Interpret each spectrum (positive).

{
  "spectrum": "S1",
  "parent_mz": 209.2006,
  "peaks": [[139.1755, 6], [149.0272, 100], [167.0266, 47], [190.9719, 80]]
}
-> Likely siloxane background ion. This scan alone may not settle the call. Eluted at 5204 s.

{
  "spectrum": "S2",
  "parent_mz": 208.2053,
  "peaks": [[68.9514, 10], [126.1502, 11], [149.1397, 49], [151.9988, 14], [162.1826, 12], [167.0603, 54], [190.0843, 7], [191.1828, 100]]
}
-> Tentative composition C14H26N+. Much of the strong signal is not assigned to this ion. Eluted at 5206 s.

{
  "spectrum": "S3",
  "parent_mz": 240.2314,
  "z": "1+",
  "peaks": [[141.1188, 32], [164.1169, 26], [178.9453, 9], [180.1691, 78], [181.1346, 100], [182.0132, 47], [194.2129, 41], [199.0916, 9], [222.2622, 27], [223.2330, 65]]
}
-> Tentative composition C15H30NO+. This scan alone may not settle the call. Much of the strong signal is not assigned to this ion. Eluted at 5207 s.

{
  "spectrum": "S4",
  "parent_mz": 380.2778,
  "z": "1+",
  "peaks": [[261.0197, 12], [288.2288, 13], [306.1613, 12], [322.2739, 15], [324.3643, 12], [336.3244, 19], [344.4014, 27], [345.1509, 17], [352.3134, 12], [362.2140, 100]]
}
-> Tentative composition C22H38NO4+. Eluted at 5218 s.

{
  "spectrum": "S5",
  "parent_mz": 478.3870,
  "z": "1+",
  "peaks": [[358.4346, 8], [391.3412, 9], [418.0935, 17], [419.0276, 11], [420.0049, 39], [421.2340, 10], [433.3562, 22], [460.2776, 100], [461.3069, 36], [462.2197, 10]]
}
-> Tentative composition C29H52NO4+. This scan alone may not settle the call. Eluted at 5226 s.

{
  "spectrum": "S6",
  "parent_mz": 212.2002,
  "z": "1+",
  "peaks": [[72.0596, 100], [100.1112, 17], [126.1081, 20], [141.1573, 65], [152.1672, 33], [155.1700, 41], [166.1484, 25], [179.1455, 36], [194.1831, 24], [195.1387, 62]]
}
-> Fragments with one fitting formula: 100.1112 C6H14N+. Eluted at 5227 s.

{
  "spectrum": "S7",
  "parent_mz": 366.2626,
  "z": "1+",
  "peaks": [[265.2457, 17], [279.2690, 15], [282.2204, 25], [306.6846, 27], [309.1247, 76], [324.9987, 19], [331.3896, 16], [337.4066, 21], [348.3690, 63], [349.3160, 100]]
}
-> Tentative composition C21H36NO4+. Eluted at 5233 s.

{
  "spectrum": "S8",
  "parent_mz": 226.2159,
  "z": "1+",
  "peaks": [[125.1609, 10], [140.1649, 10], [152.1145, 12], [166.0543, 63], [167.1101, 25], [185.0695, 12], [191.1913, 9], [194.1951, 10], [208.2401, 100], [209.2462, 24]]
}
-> Tentative composition C14H28NO+. Another ion of the same compound would help confirm this. Much of the strong signal is not assigned to this ion. Eluted at 5236 s.

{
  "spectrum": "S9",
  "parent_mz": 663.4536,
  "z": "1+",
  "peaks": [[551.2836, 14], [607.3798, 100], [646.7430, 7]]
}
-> Ion formula C42H64O4P+; adduct and structure open. This scan alone may not settle the call. Much of the strong signal is not assigned to this ion. Eluted at 5237 s.

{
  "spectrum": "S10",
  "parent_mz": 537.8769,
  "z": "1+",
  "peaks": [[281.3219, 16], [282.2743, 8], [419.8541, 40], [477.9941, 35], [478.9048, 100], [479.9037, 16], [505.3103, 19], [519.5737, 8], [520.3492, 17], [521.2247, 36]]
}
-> Likely inorganic or metal-containing ion. This scan alone may not settle the call. Eluted at 5242 s.

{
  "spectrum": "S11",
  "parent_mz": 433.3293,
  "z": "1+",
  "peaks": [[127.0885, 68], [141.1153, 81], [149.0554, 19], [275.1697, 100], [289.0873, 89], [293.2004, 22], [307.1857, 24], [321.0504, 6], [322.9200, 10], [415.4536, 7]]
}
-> Tentative composition C27H45O4+. This scan alone may not settle the call. Much of the strong signal is not assigned to this ion. Eluted at 5249 s.

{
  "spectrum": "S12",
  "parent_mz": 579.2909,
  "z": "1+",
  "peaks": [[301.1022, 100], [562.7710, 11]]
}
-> Tentative composition C32H44NaO8+. This scan alone may not settle the call. Eluted at 5252 s.

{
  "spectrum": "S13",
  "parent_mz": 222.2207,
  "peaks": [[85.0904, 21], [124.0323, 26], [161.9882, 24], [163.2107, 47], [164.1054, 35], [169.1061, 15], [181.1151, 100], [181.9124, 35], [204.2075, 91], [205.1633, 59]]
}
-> Tentative composition C15H28N+. Eluted at 5256 s.

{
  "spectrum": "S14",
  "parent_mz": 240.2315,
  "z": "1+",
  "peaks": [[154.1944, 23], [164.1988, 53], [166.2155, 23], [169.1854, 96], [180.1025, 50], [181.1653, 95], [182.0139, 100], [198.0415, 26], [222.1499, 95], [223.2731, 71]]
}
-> Tentative composition C15H30NO+. This scan alone may not settle the call. Much of the strong signal is not assigned to this ion. Eluted at 5272 s.

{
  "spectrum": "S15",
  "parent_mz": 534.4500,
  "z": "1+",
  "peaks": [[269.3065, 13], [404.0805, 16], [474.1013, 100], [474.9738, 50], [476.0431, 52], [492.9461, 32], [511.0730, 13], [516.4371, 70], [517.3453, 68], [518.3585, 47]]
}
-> Tentative composition C33H60NO4+. Eluted at 5289 s.

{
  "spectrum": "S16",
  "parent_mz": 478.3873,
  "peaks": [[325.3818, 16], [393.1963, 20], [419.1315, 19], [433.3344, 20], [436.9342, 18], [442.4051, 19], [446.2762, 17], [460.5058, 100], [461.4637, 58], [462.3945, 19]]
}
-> Tentative composition C29H52NO4+. Eluted at 5290 s.

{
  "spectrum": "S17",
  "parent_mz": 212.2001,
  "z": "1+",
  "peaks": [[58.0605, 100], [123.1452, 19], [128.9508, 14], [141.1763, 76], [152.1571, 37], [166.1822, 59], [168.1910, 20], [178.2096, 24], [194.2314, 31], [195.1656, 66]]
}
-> Tentative composition C13H26NO+. This scan alone may not settle the call. Eluted at 5292 s.

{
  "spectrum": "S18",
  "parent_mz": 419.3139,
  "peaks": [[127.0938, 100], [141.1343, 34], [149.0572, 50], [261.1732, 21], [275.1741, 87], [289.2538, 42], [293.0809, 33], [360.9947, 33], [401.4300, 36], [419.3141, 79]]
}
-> Tentative composition C26H43O4+. This scan alone may not settle the call. Much of the strong signal is not assigned to this ion. Eluted at 5296 s.

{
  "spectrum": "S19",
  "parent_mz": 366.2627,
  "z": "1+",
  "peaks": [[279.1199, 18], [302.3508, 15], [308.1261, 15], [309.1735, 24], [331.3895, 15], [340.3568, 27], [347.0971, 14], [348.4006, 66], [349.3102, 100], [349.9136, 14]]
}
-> Tentative composition C21H36NO4+. This scan alone may not settle the call. Eluted at 5298 s.

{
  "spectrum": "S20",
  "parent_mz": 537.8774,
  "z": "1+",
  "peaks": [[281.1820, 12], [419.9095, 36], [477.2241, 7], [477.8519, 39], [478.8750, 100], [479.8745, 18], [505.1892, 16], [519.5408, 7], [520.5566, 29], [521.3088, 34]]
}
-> Likely inorganic or metal-containing ion. Eluted at 5307 s.

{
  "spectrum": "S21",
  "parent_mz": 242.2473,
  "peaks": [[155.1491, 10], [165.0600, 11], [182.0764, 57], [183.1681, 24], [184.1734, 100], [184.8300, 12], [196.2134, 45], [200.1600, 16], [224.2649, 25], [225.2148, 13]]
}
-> Tentative composition C15H32NO+. This scan alone may not settle the call. Much of the strong signal is not assigned to this ion. Eluted at 5308 s.

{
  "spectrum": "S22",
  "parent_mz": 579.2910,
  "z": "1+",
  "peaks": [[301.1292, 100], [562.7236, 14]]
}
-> Tentative composition C32H44NaO8+. This scan alone may not settle the call. Eluted at 5316 s.

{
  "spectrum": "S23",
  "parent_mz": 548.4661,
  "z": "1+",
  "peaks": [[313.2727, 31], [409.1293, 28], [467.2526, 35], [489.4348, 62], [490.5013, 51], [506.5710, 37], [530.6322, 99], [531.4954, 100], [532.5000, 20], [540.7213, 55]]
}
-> Tentative composition C34H62NO4+. This scan alone may not settle the call. Eluted at 5317 s.

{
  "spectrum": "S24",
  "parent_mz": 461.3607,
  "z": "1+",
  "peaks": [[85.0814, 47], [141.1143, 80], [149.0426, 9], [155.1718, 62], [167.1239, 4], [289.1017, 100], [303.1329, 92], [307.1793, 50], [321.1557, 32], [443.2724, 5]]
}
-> Tentative composition C29H49O4+. Another ion of the same compound would help confirm this. Much of the strong signal is not assigned to this ion. Eluted at 5323 s.

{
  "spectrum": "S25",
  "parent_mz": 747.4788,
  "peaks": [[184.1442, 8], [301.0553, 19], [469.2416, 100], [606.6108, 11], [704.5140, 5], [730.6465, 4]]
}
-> Tentative composition C44H68NaO8+. This scan alone may not settle the call. Much of the strong signal is not assigned to this ion. Eluted at 5329 s.

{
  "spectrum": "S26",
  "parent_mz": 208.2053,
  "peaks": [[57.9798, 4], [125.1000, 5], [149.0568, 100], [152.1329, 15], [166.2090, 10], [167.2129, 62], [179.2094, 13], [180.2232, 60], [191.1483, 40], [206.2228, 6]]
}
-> Tentative composition C14H26N+. Much of the strong signal is not assigned to this ion. Eluted at 5335 s.

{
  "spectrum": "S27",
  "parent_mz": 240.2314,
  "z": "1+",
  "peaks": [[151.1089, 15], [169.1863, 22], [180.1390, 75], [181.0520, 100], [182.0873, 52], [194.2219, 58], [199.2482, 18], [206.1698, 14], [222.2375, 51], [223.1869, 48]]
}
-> Unassigned. Eluted at 5337 s.

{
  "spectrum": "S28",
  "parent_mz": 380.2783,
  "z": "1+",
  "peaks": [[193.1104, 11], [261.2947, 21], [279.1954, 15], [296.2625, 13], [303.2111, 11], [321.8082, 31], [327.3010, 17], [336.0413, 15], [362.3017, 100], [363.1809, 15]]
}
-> Tentative composition C22H38NO4+. Eluted at 5348 s.

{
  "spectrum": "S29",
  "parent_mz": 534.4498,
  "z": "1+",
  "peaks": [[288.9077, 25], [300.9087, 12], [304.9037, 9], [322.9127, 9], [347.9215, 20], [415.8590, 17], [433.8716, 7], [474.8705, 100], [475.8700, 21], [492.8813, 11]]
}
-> Tentative composition C33H60NO4+. This scan alone may not settle the call. Eluted at 5353 s.

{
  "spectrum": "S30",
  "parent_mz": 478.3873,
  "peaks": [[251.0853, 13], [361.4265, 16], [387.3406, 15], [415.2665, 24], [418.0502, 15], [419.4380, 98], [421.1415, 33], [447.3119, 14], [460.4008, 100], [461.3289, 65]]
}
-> Tentative composition C29H52NO4+. Much of the strong signal is not assigned to this ion. Eluted at 5355 s.

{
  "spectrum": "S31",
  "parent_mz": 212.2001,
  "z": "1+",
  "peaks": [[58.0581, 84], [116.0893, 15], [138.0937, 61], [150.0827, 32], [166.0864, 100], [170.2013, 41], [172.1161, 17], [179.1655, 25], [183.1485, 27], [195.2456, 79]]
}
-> Ion C13H26NO+, likely [M+H]+ of C13H25NO; structure open. Eluted at 5357 s.

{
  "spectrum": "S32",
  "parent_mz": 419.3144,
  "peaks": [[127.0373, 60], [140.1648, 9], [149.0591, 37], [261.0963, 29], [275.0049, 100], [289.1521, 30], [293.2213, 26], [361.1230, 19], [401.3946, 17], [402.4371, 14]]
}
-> Tentative composition C26H43O4+. This scan alone may not settle the call. Much of the strong signal is not assigned to this ion. Eluted at 5361 s.

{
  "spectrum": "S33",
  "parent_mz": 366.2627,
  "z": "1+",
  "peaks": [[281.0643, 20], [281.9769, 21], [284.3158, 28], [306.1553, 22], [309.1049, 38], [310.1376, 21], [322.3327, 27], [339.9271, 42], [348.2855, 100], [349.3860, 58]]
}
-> Tentative composition C21H36NO4+. Much of the strong signal is not assigned to this ion. Eluted at 5364 s.

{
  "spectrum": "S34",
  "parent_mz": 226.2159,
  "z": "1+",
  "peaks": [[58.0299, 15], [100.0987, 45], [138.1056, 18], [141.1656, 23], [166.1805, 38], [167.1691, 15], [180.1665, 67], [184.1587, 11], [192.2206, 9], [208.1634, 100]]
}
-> Tentative composition C14H28NO+. This scan alone may not settle the call. Much of the strong signal is not assigned to this ion. Eluted at 5366 s.

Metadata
Organism: Homo sapiens
Mass spectrometer: LTQ Orbitrap Velos
Study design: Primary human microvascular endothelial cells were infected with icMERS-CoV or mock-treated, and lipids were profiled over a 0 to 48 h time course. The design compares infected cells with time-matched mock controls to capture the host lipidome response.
Run details: treatment: icMERS-CoV infection; material: primary human microvascular endothelial cells; method: lipidomics, positive mode, HSS T3 column, LTQ Orbitrap Velos; extract: MPLEx chloroform phase (lipids); time: 0 h
Title: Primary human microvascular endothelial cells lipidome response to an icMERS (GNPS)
